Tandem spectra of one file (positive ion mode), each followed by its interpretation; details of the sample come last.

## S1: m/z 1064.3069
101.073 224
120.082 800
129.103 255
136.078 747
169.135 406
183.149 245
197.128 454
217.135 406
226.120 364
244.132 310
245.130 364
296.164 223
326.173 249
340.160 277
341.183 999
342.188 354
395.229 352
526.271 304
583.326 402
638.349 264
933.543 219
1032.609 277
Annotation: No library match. No formula scored well. Small ions: 169.135 C9H17N2O+, 120.082 C8H10N+. RT 5.2 min.

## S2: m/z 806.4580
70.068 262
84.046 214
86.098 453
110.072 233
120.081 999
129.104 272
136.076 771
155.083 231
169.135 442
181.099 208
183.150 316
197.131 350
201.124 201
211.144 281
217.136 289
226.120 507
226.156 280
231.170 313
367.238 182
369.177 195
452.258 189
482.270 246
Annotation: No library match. No formula scored well. Small ions: 169.135 C9H17N2O+, 129.104 C6H13N2O+, 120.081 C8H10N+. RT 5.2 min.

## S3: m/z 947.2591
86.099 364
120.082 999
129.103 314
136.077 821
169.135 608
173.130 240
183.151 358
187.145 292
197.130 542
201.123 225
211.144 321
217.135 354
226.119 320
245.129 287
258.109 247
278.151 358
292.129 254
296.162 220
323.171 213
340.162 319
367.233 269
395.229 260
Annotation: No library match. No formula scored well. Small ions: 136.077 C8H10NO+, 120.082 C8H10N+. RT 5.2 min.

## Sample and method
Organism: Bos taurus (cow) with fermenting bacteria
Mass spectrometer: maXis
Sample metadata: brand: Oikos; extract: ethanol-water (19:1); material: yogurt; method: C18 reverse phase, positive ESI, maXis Impact
Study: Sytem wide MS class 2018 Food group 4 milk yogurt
